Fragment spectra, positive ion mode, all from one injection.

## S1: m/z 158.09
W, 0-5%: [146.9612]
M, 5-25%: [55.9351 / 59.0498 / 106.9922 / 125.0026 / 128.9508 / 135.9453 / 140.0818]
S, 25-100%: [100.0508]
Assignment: Low-mass fragments fit 100.0508 C3H6N3O+, 59.0498 C3H7O+. Formula: undetermined. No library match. RT = 107 s

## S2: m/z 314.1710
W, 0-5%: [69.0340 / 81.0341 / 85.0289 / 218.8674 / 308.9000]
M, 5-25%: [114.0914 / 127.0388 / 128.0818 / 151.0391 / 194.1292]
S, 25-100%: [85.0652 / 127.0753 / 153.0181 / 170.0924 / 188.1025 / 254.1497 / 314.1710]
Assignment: Low-mass fragments fit 170.0924 C7H12N3O2+, 128.0818 C5H10N3O+, 127.0753 C7H11O2+, 127.0388 C6H7O3+, 114.0914 C6H12NO+, 85.0652 C5H9O+. Formula: undetermined. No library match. RT = 107 s

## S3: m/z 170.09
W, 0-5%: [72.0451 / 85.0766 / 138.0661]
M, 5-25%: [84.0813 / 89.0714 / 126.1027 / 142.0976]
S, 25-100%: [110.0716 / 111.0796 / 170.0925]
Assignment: Low-mass fragments fit 89.0714 C3H9N2O+, 85.0766 C4H9N2+, 72.0451 C3H6NO+. Formula: undetermined. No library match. RT = 111 s

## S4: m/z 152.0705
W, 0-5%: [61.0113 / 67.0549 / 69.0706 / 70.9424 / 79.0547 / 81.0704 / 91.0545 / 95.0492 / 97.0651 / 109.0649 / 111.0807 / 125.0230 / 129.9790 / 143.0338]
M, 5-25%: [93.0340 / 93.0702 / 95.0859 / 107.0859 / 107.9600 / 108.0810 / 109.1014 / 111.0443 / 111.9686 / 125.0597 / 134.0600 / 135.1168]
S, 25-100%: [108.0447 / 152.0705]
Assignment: Low-mass fragments fit 125.0597 C7H9O2+, 111.0443 C6H7O2+, 109.0649 C7H9O+, 108.0810 C7H10N+, 108.0447 C6H6NO+, 97.0651 C6H9O+, 95.0492 C6H7O+, 93.0702 C7H9+, 93.0340 C6H5O+, 91.0545 C7H7+, 81.0704 C6H9+, 79.0547 C6H7+, 69.0706 C5H9+, 67.0549 C5H7+. Formula: undetermined. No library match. RT = 112 s

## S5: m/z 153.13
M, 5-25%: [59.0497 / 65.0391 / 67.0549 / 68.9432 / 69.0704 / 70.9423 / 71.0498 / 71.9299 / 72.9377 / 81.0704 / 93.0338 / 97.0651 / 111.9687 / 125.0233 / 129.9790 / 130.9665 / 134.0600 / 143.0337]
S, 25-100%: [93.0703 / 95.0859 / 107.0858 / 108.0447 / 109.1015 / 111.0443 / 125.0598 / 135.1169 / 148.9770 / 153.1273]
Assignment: Low-mass fragments fit 71.0498 C4H7O+. Formula: undetermined. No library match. RT = 112 s

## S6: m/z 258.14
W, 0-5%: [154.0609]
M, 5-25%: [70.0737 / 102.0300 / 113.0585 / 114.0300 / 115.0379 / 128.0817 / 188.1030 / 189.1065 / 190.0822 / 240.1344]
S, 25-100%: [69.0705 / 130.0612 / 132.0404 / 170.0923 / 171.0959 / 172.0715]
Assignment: Low-mass fragments fit 128.0817 C5H10N3O+. Formula: undetermined. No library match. RT = 114 s

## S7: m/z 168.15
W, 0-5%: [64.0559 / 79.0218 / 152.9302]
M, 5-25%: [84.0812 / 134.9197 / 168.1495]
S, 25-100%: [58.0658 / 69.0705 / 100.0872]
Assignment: Low-mass fragments fit 100.0872 C4H10N3+, 84.0812 C5H10N+, 69.0705 C5H9+, 58.0658 C3H8N+. Formula: undetermined. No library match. RT = 118 s

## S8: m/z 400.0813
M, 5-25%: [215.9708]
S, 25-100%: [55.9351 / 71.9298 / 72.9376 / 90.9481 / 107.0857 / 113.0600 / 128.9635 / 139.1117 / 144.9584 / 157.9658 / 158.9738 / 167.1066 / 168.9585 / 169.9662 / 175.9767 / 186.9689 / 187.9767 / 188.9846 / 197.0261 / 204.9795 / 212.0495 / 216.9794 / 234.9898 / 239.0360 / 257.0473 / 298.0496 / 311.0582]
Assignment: Likely inorganic or metal-containing ion. (p = 0.80). RT = 133 s

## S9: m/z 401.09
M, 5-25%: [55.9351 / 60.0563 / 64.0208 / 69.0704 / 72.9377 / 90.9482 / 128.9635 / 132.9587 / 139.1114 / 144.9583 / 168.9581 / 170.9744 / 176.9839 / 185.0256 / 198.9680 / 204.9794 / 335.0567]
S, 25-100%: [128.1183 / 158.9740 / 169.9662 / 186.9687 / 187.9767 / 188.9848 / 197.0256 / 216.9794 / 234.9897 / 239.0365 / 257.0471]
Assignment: Low-mass fragments fit 128.1183 C6H14N3+, 69.0704 C5H9+. Formula: undetermined. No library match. RT = 134 s

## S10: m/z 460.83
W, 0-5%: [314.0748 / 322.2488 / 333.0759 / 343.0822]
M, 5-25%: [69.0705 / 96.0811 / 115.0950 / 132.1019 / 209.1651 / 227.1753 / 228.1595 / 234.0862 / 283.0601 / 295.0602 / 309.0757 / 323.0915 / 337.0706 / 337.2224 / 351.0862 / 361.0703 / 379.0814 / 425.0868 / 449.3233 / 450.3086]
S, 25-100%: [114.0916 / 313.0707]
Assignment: Low-mass fragments fit 132.1019 C6H14NO2+, 114.0916 C6H12NO+, 96.0811 C6H10N+, 69.0705 C5H9+. Formula: undetermined. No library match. RT = 141 s

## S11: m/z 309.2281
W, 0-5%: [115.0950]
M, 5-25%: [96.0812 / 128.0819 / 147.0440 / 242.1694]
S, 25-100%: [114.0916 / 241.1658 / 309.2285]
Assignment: Low-mass fragments fit 128.0819 C5H10N3O+, 114.0916 C6H12NO+, 96.0812 C6H10N+. Formula: undetermined. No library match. RT = 142 s

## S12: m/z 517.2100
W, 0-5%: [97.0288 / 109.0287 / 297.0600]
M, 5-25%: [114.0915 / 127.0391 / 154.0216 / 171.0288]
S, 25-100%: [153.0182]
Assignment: Low-mass fragments fit 127.0391 C6H7O3+, 114.0915 C6H12NO+. Formula: undetermined. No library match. RT = 147 s

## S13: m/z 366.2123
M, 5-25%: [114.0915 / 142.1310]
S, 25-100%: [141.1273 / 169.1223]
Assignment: Low-mass fragments fit 169.1223 C10H17O2+, 141.1273 C9H17O+, 114.0915 C6H12NO+. Formula: undetermined. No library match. RT = 149 s

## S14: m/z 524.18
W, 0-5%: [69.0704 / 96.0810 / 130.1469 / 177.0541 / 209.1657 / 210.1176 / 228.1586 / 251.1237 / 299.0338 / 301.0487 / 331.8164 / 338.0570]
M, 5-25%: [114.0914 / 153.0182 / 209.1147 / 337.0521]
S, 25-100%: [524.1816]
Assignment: Low-mass fragments fit 114.0914 C6H12NO+, 96.0810 C6H10N+, 69.0704 C5H9+. Formula: undetermined. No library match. RT = 156 s

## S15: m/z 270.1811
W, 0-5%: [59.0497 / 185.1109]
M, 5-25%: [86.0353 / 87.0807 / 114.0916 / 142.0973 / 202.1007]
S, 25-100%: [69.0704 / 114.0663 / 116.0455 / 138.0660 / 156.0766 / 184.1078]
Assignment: Low-mass fragments fit 156.0766 C6H10N3O2+, 142.0973 C6H12N3O+, 138.0660 C6H8N3O+, 114.0916 C6H12NO+, 114.0663 C4H8N3O+, 87.0807 C5H11O+, 69.0704 C5H9+. Formula: undetermined. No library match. RT = 168 s

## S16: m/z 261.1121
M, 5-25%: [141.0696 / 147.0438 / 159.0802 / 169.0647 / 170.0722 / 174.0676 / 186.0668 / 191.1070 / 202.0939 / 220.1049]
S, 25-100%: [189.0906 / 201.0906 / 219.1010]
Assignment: Low-mass fragments fit 141.0696 C11H9+. Formula: undetermined. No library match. RT = 172 s

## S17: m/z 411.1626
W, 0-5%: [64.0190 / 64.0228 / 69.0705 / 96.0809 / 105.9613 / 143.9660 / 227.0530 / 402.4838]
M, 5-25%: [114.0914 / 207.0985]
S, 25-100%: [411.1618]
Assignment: Low-mass fragments fit 114.0914 C6H12NO+, 96.0809 C6H10N+, 69.0705 C5H9+. Formula: undetermined. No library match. RT = 174 s

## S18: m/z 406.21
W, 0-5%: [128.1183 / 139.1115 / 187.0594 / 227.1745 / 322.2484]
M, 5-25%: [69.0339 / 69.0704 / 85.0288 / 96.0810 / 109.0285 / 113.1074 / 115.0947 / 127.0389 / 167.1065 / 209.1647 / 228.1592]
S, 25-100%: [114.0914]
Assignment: Low-mass fragments fit 127.0389 C6H7O3+, 114.0914 C6H12NO+, 113.1074 C6H13N2+, 109.0285 C6H5O2+, 96.0810 C6H10N+, 85.0288 C4H5O2+, 69.0704 C5H9+, 69.0339 C4H5O+. Formula: undetermined. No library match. RT = 174 s

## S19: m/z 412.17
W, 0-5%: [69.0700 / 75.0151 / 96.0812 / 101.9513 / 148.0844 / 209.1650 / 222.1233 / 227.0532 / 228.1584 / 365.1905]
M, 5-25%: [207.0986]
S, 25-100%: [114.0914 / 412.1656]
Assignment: Low-mass fragments fit 114.0914 C6H12NO+, 96.0812 C6H10N+, 69.0700 C5H9+. Formula: undetermined. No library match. RT = 175 s

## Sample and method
Species: Euphorbiaceae
MS platform: Q-Exactive Plus
Preparation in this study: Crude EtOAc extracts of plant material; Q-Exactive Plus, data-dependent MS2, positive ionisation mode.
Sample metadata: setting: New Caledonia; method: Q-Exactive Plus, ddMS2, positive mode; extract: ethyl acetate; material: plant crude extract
Project: New Caledonian Euphorbiaceae part1
